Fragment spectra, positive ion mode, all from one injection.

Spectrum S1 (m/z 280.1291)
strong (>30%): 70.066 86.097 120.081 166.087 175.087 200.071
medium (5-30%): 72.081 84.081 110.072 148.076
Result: Fragment formulas: 166.087 C9H12NO2+, 120.081 C8H10N+, 86.097 C5H12N+, 70.066 C4H8N+. [M+H]+ of C13H17N3O4; a weak lead is asparaginyl-phenylalanine, NC(=O)CC(N)C(=O)NC(Cc1ccccc1)C(=O)O or something close to it. Likely class: Carboxylic acids and derivatives. Estimated probability 0.68. Observed at 0.8 min.
Candidates for C13H17N3O4 [M+H]+, with the chance of each: asparaginyl-phenylalanine, NC(=O)CC(N)C(=O)NC(Cc1ccccc1)C(=O)O, p=68%; none of these, p=32%

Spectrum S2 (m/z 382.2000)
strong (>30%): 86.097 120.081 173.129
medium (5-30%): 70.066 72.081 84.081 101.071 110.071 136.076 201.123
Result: Small ions: 173.129 C8H17N2O2+, 120.081 C8H10N+, 86.097 C5H12N+, 72.081 C4H10N+, 70.066 C4H8N+. Observed at 0.8 min.

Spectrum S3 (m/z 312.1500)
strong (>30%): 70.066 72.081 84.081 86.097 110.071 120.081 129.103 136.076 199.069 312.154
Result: Small ions: 129.103 C6H13N2O+, 120.081 C8H10N+, 84.081 C5H10N+, 72.081 C4H10N+, 70.066 C4H8N+. Observed at 0.8 min.

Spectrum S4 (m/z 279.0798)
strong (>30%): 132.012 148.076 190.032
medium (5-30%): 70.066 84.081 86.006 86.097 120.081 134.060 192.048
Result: Peaks explained: 190.032 C10H8NOS+, 148.076 C9H10NO+, 134.060 C8H8NO+, 132.012 C4H6NO2S+, 86.006 C3H4NS+, 70.066 C4H8N+. [M+H]+ of C13H14N2O3S; best candidate, uncertain: O=C(O)C1CSC(Cc2c[nH]c3ccc(O)cc23)N1. Likely class: Carboxylic acids and derivatives. Estimated probability 0.67. Observed at 0.8 min.
Candidates for C13H14N2O3S [M+H]+, with the chance of each: O=C(O)C1CSC(Cc2c[nH]c3ccc(O)cc23)N1, p=67%; none of these, p=33%

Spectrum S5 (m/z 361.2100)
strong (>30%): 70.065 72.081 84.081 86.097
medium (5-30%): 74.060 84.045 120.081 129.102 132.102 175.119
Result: Tentative composition C15H29N4O6+. Estimated probability 0.56. Observed at 0.9 min.

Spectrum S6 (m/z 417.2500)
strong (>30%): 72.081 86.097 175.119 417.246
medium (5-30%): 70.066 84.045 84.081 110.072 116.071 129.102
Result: Tentative formulas, best first: C22H33N4O4+ (score 0.34, explains 100%). Small ions: 129.102 C6H13N2O+, 86.097 C5H12N+, 84.081 C5H10N+, 72.081 C4H10N+, 70.066 C4H8N+. Observed at 0.9 min.

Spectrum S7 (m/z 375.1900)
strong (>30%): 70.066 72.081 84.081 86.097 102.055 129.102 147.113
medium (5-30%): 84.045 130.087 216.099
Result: Small ions: 147.113 C6H15N2O2+, 129.102 C6H13N2O+, 86.097 C5H12N+, 72.081 C4H10N+, 70.066 C4H8N+. Observed at 0.9 min.

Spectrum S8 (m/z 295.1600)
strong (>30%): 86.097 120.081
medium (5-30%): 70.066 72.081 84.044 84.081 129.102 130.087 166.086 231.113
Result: Small ions: 120.081 C8H10N+, 86.097 C5H12N+, 84.081 C5H10N+, 84.044 C4H6NO+, 72.081 C4H10N+. Observed at 0.9 min.

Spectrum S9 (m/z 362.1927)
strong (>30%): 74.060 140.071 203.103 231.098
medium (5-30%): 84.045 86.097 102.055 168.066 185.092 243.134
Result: Peaks explained: 231.098 C9H15N2O5+, 203.103 C8H15N2O4+, 168.066 C8H10NO3+, 140.071 C7H10NO2+, 86.097 C5H12N+, 74.060 C3H8NO+. [M+H]+ of C15H27N3O7; a weak lead is Thr-Glu-Ile, CCC(C)C(NC(=O)C(CCC(=O)O)NC(=O)C(N)C(C)O)C(=O)O or something close to it. Estimated probability 0.51. Observed at 0.9 min.
Candidates for C15H27N3O7 [M+H]+, with the chance of each: Thr-Glu-Leu, CC(C)CC(NC(=O)C(CCC(=O)O)NC(=O)C(N)C(C)O)C(=O)O, p=25%; Thr-Glu-Ile, CCC(C)C(NC(=O)C(CCC(=O)O)NC(=O)C(N)C(C)O)C(=O)O, p=9%; none of these, p=66%

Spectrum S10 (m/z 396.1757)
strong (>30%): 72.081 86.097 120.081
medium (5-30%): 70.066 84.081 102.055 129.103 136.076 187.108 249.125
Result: Fragments: 136.076 C8H10NO+, 120.081 C8H10N+, 86.097 C5H12N+, 72.081 C4H10N+. [M+H]+ of C18H25N3O7; a weak lead is Phe-Glu-Thr, CC(O)C(NC(=O)C(CCC(=O)O)NC(=O)C(N)Cc1ccccc1)C(=O)O or something close to it. Estimated probability 0.52. Observed at 0.9 min.
Candidates for C18H25N3O7 [M+H]+, with the chance of each: Phe-Glu-Thr, CC(O)C(NC(=O)C(CCC(=O)O)NC(=O)C(N)Cc1ccccc1)C(=O)O, p=40%; Glu-Phe-Thr, CC(O)C(NC(=O)C(Cc1ccccc1)NC(=O)C(N)CCC(=O)O)C(=O)O, p=20%; none of these, p=40%

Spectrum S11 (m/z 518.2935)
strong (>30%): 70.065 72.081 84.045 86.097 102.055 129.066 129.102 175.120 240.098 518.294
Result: Likely formula C21H39N7O8 ([M+H]+, ion C21H40N7O8+). Likely class: Polypeptides. A better scan would help confirm this. Estimated probability 0.90. Observed at 0.9 min.
Candidates for C21H39N7O8 [M+H]+, with the chance of each: CC(C)CC(N)C(=O)NC(C(=O)NC(CCC(=O)O)C(=O)NC(CCCNC(=N)N)C(=O)O)C(C)O (in silico), p=10%; none of these, p=90%

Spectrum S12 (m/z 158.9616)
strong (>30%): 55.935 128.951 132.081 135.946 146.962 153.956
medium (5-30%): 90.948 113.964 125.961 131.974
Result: Reads as inorganic or metal-containing ion. Estimated probability 0.80. Observed at 1.0 min.

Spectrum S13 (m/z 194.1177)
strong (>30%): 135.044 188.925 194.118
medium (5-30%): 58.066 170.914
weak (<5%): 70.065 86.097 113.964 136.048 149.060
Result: Fragment formulas: 135.044 C8H7O2+, 58.066 C3H8N+. [M]+ of C11H16NO2; a weak lead is (4-carboxyphenyl)methyl-trimethylazanium, C[N+](C)(C)Cc1ccc(C(=O)O)cc1 or something close to it. Estimated probability 0.51. Observed at 1.0 min.
Candidates for C11H16NO2 [M]+, with the chance of each: (4-carboxyphenyl)methyl-trimethylazanium, C[N+](C)(C)Cc1ccc(C(=O)O)cc1, p=43%; (3-carboxyphenyl)methyl-trimethylazanium, C[N+](C)(C)Cc1cccc(C(=O)O)c1, p=3%; none of these, p=54%

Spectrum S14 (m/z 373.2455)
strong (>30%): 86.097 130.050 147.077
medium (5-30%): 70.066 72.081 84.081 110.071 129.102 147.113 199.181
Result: Fragments: 199.181 C11H23N2O+, 147.077 C5H11N2O3+, 130.050 C5H8NO3+, 86.097 C5H12N+. [M+H]+ of C17H32N4O5; a weak lead is Ile-Ile-Gln, CCC(C)C(N)C(=O)NC(C(=O)NC(CCC(N)=O)C(=O)O)C(C)CC or something close to it. Likely class: Polypeptides. Estimated probability 0.52. Observed at 1.0 min.
Candidates for C17H32N4O5 [M+H]+, with the chance of each: Ile-Ile-Gln, CCC(C)C(N)C(=O)NC(C(=O)NC(CCC(N)=O)C(=O)O)C(C)CC, p=17%; Ile-Leu-Gln, CCC(C)C(N)C(=O)NC(CC(C)C)C(=O)NC(CCC(N)=O)C(=O)O, p=5%; Leu-Ile-Gln, CCC(C)C(NC(=O)C(N)CC(C)C)C(=O)NC(CCC(N)=O)C(=O)O, p=4%; Leu-Leu-Gln, CC(C)CC(N)C(=O)NC(CC(C)C)C(=O)NC(CCC(N)=O)C(=O)O, p=4%; none of these, p=70%

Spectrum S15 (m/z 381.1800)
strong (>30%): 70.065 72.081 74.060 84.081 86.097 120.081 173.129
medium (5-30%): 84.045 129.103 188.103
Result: Tentative formulas, best first: C14H29N4O6S+ (score 0.21, explains 100%). Small ions: 120.081 C8H10N+, 86.097 C5H12N+, 84.081 C5H10N+, 74.060 C3H8NO+, 72.081 C4H10N+. Observed at 1.0 min.

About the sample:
Sample origin: Mus musculus
MS platform: Q Exactive
Sample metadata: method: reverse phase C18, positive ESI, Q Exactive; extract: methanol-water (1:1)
Data set: ABX 3D Mouse Plates 1-16
Keywords: 3DMouse
